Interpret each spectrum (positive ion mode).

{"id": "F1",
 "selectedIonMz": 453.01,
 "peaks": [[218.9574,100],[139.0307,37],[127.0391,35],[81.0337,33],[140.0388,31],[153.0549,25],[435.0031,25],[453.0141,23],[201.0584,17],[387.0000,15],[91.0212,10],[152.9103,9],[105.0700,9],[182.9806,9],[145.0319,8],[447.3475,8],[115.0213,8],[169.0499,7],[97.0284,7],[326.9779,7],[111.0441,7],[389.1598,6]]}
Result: By mass alone: 169.0499 C8H9O4+, 153.0549 C8H9O3+, 127.0391 C6H7O3+, 111.0441 C6H7O2+, 105.0700 C8H9+, 97.0284 C5H5O2+, 81.0337 C5H5O+. Elutes at 5.4 min.

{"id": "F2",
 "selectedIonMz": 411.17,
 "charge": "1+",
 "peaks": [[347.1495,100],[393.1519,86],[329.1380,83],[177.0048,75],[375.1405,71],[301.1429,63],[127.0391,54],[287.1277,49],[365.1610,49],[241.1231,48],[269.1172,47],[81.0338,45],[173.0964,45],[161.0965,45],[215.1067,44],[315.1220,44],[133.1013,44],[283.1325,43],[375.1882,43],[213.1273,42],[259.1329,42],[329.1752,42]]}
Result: Likely calcium adduct ion: CaC16H34NO6Cl+. This scan alone may not settle the call. (p = 0.72). Elutes at 5.4 min.

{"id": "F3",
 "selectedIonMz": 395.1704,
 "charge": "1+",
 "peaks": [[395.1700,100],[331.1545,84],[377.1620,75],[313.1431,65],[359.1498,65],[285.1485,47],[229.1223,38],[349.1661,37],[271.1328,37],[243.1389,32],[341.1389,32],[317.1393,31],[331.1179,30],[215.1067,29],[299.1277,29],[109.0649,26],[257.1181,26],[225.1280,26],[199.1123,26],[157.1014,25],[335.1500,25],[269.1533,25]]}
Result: By mass alone: 109.0649 C7H9O+. Elutes at 5.2 min.

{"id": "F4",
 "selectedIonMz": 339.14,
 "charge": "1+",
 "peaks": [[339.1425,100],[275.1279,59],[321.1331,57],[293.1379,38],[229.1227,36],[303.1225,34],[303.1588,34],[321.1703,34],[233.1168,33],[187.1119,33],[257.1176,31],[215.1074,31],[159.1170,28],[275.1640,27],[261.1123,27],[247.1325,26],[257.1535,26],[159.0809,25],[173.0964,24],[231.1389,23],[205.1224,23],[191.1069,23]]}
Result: Likely calcium adduct ion: CaC17H28O2Cl+. (p = 0.60). Elutes at 5.4 min.

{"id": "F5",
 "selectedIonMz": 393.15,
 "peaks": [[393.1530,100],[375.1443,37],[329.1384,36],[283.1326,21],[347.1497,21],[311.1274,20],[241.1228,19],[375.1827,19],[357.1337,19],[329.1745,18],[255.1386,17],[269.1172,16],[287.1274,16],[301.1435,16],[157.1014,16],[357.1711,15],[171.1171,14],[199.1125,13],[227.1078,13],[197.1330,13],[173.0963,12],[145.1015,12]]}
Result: Likely calcium adduct ion: CaC15H31NO6S+. (p = 0.52). Elutes at 5.5 min.

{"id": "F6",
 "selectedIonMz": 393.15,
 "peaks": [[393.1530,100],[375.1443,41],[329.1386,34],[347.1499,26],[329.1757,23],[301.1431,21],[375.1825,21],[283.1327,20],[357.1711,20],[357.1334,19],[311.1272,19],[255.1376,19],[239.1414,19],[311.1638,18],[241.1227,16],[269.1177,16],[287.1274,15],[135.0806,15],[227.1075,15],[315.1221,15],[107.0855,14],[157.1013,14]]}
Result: Likely calcium adduct ion: CaC15H31NO6S+. (p = 0.52). Elutes at 5.6 min.

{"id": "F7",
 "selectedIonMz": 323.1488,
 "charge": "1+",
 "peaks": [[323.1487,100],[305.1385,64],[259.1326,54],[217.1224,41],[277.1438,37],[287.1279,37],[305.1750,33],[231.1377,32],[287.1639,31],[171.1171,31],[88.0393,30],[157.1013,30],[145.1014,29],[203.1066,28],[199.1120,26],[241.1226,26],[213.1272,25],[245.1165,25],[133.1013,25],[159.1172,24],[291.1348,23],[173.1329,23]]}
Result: By mass alone: 173.1329 C13H17+, 171.1171 C13H15+, 88.0393 C3H6NO2+. Elutes at 5.4 min.

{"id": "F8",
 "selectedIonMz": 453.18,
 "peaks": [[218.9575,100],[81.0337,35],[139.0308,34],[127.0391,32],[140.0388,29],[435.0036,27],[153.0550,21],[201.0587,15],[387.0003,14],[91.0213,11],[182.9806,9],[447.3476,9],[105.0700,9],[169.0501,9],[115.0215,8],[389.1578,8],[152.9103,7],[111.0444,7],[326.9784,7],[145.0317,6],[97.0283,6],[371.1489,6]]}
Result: By mass alone: 169.0501 C8H9O4+, 153.0550 C8H9O3+, 127.0391 C6H7O3+, 111.0444 C6H7O2+, 105.0700 C8H9+, 97.0283 C5H5O2+, 81.0337 C5H5O+. Elutes at 5.4 min.

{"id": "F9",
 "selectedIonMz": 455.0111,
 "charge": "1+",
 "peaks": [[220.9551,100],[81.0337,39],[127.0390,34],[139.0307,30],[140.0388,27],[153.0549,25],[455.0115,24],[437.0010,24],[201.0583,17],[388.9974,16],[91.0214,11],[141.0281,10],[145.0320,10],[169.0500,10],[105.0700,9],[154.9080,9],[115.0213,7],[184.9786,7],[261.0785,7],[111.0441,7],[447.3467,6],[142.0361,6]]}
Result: By mass alone: 169.0500 C8H9O4+, 153.0549 C8H9O3+, 127.0390 C6H7O3+, 111.0441 C6H7O2+, 105.0700 C8H9+, 81.0337 C5H5O+. Elutes at 5.4 min.

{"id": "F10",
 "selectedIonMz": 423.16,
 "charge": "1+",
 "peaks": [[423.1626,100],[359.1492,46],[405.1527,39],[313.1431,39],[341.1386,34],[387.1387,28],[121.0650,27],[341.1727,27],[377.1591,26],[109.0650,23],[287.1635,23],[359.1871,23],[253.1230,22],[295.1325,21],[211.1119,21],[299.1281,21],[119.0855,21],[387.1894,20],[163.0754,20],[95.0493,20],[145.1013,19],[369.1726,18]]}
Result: Reads as metal adduct ion. (p = 0.60). Elutes at 5.4 min.

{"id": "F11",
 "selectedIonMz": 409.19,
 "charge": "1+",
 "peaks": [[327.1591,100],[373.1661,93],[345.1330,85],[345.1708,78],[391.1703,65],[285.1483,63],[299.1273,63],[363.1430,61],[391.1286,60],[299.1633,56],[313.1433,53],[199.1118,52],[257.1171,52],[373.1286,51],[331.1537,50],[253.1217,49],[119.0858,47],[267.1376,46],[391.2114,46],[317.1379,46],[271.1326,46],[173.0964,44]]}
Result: Likely calcium adduct ion: CaC17H36NO5Cl+. (p = 0.70). Elutes at 5.5 min.

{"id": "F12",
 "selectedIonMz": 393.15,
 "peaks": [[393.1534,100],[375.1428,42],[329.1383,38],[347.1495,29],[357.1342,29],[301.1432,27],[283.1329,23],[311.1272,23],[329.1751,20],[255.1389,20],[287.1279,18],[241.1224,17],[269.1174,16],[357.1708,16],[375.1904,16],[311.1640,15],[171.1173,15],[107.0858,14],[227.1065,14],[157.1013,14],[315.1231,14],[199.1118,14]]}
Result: Likely calcium adduct ion: CaC15H31NO6S+. (p = 0.52). Elutes at 5.2 min.

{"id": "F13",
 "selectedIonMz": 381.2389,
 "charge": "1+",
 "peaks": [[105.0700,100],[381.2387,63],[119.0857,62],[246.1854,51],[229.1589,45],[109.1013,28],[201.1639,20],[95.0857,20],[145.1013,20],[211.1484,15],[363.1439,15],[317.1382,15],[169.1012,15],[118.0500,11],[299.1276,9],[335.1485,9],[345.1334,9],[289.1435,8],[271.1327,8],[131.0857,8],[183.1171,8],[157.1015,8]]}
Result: By mass alone: 169.1012 C13H13+, 131.0857 C10H11+, 119.0857 C9H11+, 118.0500 C4H8NO3+, 109.1013 C8H13+, 105.0700 C8H9+, 95.0857 C7H11+. Elutes at 5.4 min.

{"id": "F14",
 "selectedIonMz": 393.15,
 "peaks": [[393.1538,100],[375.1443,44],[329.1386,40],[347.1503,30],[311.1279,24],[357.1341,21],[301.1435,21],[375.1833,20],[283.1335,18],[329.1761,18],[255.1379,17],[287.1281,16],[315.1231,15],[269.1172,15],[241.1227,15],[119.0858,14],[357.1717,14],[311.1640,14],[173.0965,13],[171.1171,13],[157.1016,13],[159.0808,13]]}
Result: Likely calcium adduct ion: CaC15H31NO6S+. (p = 0.52). Elutes at 5.3 min.

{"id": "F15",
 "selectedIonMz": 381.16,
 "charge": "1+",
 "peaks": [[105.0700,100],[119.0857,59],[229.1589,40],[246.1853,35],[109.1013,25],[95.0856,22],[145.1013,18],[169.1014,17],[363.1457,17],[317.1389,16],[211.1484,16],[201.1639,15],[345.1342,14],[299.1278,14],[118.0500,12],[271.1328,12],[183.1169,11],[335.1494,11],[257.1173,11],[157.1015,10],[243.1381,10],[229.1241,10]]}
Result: By mass alone: 169.1014 C13H13+, 119.0857 C9H11+, 118.0500 C4H8NO3+, 109.1013 C8H13+, 105.0700 C8H9+, 95.0856 C7H11+. Elutes at 5.2 min.

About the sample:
Source given for the study: environmental samples
Mass spectrometer: Q Exactive
Latitude and longitude as deposited: 34.85 N, 121.48 W
Material: seawater dissolved organic matter
Extract: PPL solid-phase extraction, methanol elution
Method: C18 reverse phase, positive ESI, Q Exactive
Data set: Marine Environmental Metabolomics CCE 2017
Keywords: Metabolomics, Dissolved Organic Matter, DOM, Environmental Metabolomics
